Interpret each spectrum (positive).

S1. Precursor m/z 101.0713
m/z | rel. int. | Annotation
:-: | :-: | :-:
101.071 | 6 | precursor
60.045 | 11 | C2H6NO+ (loss of C2H3N)
59.061 | 100 | C2H7N2+ (loss of C2H2O)
Result: C4H9N2O+; most likely C4H8N2O as [M+H]+. No structure assigned. Likely class: Carboxylic acids and derivatives. (p = 0.82). It comes off at 19.2 min.
Candidates for C4H8N2O [M+H]+, with the chance of each: N-(1-aminoethylidene)acetamide, CC(=O)N=C(C)N (20%) | N-(methyliminomethyl)acetamide, CN=CNC(C)=O (5%) | something else (75%)

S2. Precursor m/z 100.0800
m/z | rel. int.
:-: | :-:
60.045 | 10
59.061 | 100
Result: Formula: undetermined. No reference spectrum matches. It comes off at 19.2 min.

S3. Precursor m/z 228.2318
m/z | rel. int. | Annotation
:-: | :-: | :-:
228.232 | 100 | precursor
208.188 | 3 | 
200.220 | 2 | 
188.092 | 1 | 
187.097 | 2 | 
161.082 | 2 | 
148.087 | 5 | 
146.070 | 3 | 
122.071 | 2 | 
120.137 | 2 | 
116.107 | 2 | C6H14NO+ (loss of C8H16)
110.071 | 2 | 
109.101 | 2 | C8H13+ (loss of C6H17NO)
102.091 | 9 | C5H12NO+ (loss of C9H18)
100.076 | 2 | C5H10NO+ (loss of C9H20)
88.076 | 16 | C4H10NO+ (loss of C10H20)
85.101 | 2 | C6H13+ (loss of C8H17NO)
74.060 | 2 | C3H8NO+ (loss of C11H22)
71.086 | 3 | C5H11+ (loss of C9H19NO)
60.972 | 1 | 
57.071 | 4 | C4H9+ (loss of C10H21NO)
Result: [M+H]+ of C14H29NO; a weak lead is Tetradecanamide, CCCCCCCCCCCCCC(N)=O or something close to it. (p = 0.67). It comes off at 19.2 min.
Candidates for C14H29NO [M+H]+, with the chance of each: Tetradecanamide, CCCCCCCCCCCCCC(N)=O (33%) | something else (67%)

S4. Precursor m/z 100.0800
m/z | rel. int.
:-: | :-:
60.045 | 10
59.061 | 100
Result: Formula: undetermined. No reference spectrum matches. It comes off at 19.2 min.

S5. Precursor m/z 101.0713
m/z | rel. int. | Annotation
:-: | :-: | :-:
101.071 | 6 | precursor
60.045 | 10 | C2H6NO+ (loss of C2H3N)
59.061 | 100 | C2H7N2+ (loss of C2H2O)
Result: C4H9N2O+; most likely C4H8N2O as [M+H]+. No structure assigned. Likely class: Carboxylic acids and derivatives. (p = 0.82). It comes off at 19.2 min.
Candidates for C4H8N2O [M+H]+, with the chance of each: N-(1-aminoethylidene)acetamide, CC(=O)N=C(C)N (20%) | N-(methyliminomethyl)acetamide, CN=CNC(C)=O (5%) | something else (75%)

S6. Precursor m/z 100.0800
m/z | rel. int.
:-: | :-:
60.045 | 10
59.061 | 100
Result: Formula: undetermined. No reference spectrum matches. It comes off at 19.2 min.

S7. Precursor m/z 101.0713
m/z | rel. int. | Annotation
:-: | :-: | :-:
101.071 | 7 | precursor
60.045 | 10 | C2H6NO+ (loss of C2H3N)
59.061 | 100 | C2H7N2+ (loss of C2H2O)
Result: C4H9N2O+; most likely C4H8N2O as [M+H]+. No structure assigned. Likely class: Carboxylic acids and derivatives. (p = 0.82). It comes off at 19.2 min.
Candidates for C4H8N2O [M+H]+, with the chance of each: N-(1-aminoethylidene)acetamide, CC(=O)N=C(C)N (20%) | N-(methyliminomethyl)acetamide, CN=CNC(C)=O (5%) | something else (75%)

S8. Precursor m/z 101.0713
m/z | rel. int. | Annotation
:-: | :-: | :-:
101.071 | 6 | precursor
60.045 | 10 | C2H6NO+ (loss of C2H3N)
59.061 | 100 | C2H7N2+ (loss of C2H2O)
Result: C4H9N2O+; most likely C4H8N2O as [M+H]+. No structure assigned. Likely class: Carboxylic acids and derivatives. (p = 0.82). It comes off at 19.3 min.
Candidates for C4H8N2O [M+H]+, with the chance of each: N-(1-aminoethylidene)acetamide, CC(=O)N=C(C)N (20%) | N-(methyliminomethyl)acetamide, CN=CNC(C)=O (5%) | something else (75%)

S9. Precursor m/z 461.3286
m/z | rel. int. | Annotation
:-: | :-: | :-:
120.019 | 6 | 
119.016 | 100 | C4H7O2S+
105.001 | 53 | C3H5O2S+
87.044 | 16 | C4H7O2+
85.102 | 23 | C6H13+
77.006 | 7 | C2H5OS+
73.029 | 23 | C3H5O2+
71.086 | 27 | C5H11+
57.071 | 25 | C4H9+
55.019 | 5 | C3H3O+
Result: Tentative composition C25H49O5S+. (p = 0.82). It comes off at 19.3 min.

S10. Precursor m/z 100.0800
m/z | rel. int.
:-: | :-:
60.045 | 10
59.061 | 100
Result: Formula: undetermined. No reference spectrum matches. It comes off at 19.3 min.

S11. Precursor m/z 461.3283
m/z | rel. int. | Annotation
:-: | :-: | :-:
119.016 | 100 | C4H7O2S+
105.001 | 60 | C3H5O2S+
87.044 | 12 | C4H7O2+
85.102 | 15 | C6H13+
77.006 | 9 | C2H5OS+
73.029 | 24 | C3H5O2+
71.086 | 26 | C5H11+
57.071 | 25 | C4H9+
55.019 | 5 | C3H3O+
Result: Tentative composition C25H49O5S+. (p = 0.82). It comes off at 19.3 min.

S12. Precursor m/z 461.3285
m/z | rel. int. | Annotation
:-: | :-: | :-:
119.016 | 100 | C4H7O2S+
105.001 | 60 | C3H5O2S+
87.044 | 18 | C4H7O2+
85.102 | 21 | C6H13+
77.006 | 8 | C2H5OS+
73.029 | 27 | C3H5O2+
71.086 | 30 | C5H11+
57.071 | 27 | C4H9+
55.019 | 5 | C3H3O+
Result: Tentative composition C25H49O5S+. (p = 0.82). It comes off at 19.3 min.

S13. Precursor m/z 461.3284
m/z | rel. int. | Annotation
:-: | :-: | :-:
119.016 | 100 | C4H7O2S+
105.001 | 56 | C3H5O2S+
87.045 | 15 | C4H7O2+
85.102 | 19 | C6H13+
77.006 | 9 | C2H5OS+
73.029 | 19 | C3H5O2+
71.086 | 29 | C5H11+
57.071 | 26 | C4H9+
55.019 | 5 | C3H3O+
Result: Tentative composition C25H49O5S+. (p = 0.82). It comes off at 19.4 min.

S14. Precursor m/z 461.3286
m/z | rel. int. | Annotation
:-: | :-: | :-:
119.016 | 100 | C4H7O2S+
105.001 | 59 | C3H5O2S+
87.044 | 13 | C4H7O2+
85.102 | 20 | C6H13+
77.006 | 7 | C2H5OS+
73.029 | 25 | C3H5O2+
71.086 | 24 | C5H11+
57.071 | 23 | C4H9+
55.019 | 5 | C3H3O+
Result: Tentative composition C25H49O5S+. (p = 0.82). It comes off at 19.4 min.

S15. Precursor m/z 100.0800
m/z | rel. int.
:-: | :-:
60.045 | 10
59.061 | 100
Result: Formula: undetermined. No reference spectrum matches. It comes off at 19.4 min.

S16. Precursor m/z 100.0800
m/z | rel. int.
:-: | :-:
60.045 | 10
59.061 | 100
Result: Formula: undetermined. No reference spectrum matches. It comes off at 19.4 min.

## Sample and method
Mass spectrometer: Q Exactive
Preparation in this study: Purified compounds analysed on a Q Exactive mass spectrometer.
This injection: method: Q Exactive; run type: standard
Data set: Theonella swinhoei standards
Repository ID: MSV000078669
